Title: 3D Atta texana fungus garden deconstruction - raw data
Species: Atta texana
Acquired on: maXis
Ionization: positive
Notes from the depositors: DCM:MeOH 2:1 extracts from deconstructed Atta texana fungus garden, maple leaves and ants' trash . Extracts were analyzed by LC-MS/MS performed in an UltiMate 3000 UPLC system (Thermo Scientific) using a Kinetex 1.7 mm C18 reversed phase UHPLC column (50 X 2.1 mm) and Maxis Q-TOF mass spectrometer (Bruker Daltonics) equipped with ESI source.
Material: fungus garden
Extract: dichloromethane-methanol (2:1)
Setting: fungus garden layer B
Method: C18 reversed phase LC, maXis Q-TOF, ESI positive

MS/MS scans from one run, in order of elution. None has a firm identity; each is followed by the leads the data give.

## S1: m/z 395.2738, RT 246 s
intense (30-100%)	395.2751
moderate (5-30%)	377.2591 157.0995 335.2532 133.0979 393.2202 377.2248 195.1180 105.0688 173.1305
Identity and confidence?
Ion formula probably C21H40NaO5+. This ion alone may not settle the call.

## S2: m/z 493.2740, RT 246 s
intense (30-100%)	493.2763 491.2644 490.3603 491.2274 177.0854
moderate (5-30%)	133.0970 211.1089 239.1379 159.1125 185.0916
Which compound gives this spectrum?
Ion formula probably C25H42NaO8+. This scan alone may not settle the call.

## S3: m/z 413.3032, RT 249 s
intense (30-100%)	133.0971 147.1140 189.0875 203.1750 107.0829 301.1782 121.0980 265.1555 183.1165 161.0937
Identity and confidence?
Ion formula probably C27H41O3+. Some main peaks are unassigned, so the spectrum may be mixed.

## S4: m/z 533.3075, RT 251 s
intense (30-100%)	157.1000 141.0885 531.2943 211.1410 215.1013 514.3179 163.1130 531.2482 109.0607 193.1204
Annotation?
Ion formula probably C30H45O8+. This scan alone may not settle the call. Some main peaks are unassigned, so the spectrum may be mixed.

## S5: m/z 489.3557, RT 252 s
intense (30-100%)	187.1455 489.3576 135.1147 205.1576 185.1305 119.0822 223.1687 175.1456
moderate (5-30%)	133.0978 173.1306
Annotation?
Composition C30H49O5+; not identified further. This scan alone may not settle the call. Some main peaks are unassigned, so the spectrum may be mixed.

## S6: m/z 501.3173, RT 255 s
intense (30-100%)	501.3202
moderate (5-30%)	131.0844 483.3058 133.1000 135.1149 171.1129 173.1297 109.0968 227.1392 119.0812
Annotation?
Ion formula probably C28H46NaO6+. Estimated probability 0.80.
Annotated peaks: 501.3202 = precursor; 483.3058 = C28H44NaO5+ loss of H2O; 227.1392 = C14H20NaO+

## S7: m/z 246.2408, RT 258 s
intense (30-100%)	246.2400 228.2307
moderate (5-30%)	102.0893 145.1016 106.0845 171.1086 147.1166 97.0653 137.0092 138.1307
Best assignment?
Mass differences fit H2O to 228.2307.

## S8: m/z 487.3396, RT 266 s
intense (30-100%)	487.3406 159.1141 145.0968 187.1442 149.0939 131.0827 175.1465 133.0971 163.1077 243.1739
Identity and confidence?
Composition C30H47O5+; not identified further. Some main peaks are unassigned, so the spectrum may be mixed.

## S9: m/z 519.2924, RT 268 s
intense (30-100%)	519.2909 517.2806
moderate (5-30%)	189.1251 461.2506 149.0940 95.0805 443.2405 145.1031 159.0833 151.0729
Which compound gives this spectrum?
Ion formula probably C27H44NaO8+.

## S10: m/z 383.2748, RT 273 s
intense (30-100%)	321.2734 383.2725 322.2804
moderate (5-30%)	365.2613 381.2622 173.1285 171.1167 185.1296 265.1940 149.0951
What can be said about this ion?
Small ions: 171.1167 C13H15+.

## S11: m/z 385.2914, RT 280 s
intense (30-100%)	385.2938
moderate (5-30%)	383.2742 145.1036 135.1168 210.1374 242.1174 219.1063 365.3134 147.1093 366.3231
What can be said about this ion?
Small ions: 135.1168 C10H15+.

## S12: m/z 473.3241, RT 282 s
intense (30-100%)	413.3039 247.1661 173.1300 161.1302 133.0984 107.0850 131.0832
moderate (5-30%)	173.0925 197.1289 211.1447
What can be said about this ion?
Composition C29H45O5+; not identified further. Some main peaks are unassigned, so the spectrum may be mixed.

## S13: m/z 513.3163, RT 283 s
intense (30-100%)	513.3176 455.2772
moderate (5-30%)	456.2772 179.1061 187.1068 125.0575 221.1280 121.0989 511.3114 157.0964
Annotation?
Ion formula probably C29H46NaO6+. This scan alone may not settle the call.

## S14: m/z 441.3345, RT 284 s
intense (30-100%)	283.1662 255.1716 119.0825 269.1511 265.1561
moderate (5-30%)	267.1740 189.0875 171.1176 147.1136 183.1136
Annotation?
Ion formula probably C29H45O3+. This scan alone may not settle the call. Some main peaks are unassigned, so the spectrum may be mixed.

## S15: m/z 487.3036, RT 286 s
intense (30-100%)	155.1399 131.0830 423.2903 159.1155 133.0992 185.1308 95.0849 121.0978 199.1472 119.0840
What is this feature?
Composition C29H43O6+; not identified further. This scan alone may not settle the call. Some main peaks are unassigned, so the spectrum may be mixed.

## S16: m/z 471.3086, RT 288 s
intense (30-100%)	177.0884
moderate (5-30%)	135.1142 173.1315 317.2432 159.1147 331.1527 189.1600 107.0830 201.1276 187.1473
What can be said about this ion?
Ion formula probably C29H43O5+. This scan alone may not settle the call. Some main peaks are unassigned, so the spectrum may be mixed.

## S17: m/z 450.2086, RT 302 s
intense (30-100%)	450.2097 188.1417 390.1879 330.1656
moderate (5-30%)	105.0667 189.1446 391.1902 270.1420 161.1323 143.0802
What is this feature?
Mass differences fit C2H4O2 to 390.1879. Small ions: 161.1323 C12H17+.

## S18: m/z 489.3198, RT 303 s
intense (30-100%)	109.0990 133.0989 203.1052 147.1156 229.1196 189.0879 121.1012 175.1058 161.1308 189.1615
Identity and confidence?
Ion formula probably C27H46NaO6+. This scan alone may not settle the call. Estimated probability 0.79.
Annotated peaks: 229.1196 = C13H18NaO2+; 189.0879 = C10H14NaO2+; 121.1012 = C9H13+

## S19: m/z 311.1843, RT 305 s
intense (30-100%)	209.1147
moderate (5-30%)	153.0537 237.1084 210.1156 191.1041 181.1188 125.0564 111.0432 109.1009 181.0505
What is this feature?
Ion formula probably C17H27O5+. This scan alone may not settle the call. Some main peaks are unassigned, so the spectrum may be mixed.

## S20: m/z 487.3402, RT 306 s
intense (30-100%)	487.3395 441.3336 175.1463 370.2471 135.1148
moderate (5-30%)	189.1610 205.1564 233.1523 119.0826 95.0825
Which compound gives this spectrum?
Composition C30H47O5+; not identified further. Some main peaks are unassigned, so the spectrum may be mixed.

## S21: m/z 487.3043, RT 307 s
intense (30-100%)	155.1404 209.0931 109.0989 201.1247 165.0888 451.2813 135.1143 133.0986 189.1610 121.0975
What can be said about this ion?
Ion formula probably C29H43O6+. This scan alone may not settle the call. Some main peaks are unassigned, so the spectrum may be mixed.

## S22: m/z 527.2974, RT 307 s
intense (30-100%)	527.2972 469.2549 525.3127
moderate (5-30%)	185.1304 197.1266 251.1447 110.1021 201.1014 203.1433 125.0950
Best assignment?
Ion formula probably C29H44NaO7+.

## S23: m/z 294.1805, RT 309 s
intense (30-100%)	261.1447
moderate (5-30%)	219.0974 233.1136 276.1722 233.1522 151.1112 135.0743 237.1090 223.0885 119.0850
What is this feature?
Small ions: 119.0850 C9H11+.

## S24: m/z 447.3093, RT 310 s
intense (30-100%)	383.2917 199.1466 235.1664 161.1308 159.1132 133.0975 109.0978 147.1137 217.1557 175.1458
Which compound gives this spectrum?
Composition C27H43O5+; not identified further. This scan alone may not settle the call. Some main peaks are unassigned, so the spectrum may be mixed.

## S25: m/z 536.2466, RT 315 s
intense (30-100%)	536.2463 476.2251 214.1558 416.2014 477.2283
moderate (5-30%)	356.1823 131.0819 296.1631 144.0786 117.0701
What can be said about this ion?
Mass differences fit C2H4O2 to 476.2251, C6H12O6 to 356.1823. Small ions: 117.0701 C9H9+.

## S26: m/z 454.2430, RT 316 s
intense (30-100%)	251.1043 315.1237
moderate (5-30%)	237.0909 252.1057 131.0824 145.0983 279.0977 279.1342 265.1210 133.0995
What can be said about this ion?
Ion formula probably C23H36NO8+. This scan alone may not settle the call. Some main peaks are unassigned, so the spectrum may be mixed.

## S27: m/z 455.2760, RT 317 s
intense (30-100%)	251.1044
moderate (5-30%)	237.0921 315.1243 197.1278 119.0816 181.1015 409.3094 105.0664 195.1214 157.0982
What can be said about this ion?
Ion formula probably C26H40NaO5+.

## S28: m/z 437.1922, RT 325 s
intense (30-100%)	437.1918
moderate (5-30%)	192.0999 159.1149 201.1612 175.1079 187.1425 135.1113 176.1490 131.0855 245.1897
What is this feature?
Ion formula probably C24H30NaO6+. This scan alone may not settle the call.

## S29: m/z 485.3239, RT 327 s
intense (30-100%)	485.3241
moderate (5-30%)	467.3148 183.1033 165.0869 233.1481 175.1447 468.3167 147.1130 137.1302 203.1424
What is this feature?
Composition C30H45O5+; not identified further. This scan alone may not settle the call.

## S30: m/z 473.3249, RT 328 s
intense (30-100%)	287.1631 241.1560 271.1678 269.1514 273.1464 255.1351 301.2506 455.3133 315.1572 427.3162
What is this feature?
Composition C29H45O5+; not identified further. This scan alone may not settle the call. Some main peaks are unassigned, so the spectrum may be mixed.

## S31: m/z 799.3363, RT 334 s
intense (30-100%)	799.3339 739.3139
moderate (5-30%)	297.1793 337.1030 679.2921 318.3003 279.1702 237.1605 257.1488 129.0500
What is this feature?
Mass differences fit C2H4O2 to 739.3139.

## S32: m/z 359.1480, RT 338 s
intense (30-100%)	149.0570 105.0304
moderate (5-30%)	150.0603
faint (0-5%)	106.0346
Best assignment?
Ion formula probably C20H23O6+. This ion alone may not settle the call. Some main peaks are unassigned, so the spectrum may be mixed.

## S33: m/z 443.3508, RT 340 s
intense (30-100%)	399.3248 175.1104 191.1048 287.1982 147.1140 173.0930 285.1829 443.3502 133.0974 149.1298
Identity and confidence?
Ion formula probably C29H47O3+. This ion alone may not settle the call. Some main peaks are unassigned, so the spectrum may be mixed.

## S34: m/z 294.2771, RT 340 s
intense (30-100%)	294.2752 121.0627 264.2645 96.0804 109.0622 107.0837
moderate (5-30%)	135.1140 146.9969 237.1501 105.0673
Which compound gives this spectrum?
Ion formula probably C19H36NO+. This scan alone may not settle the call.
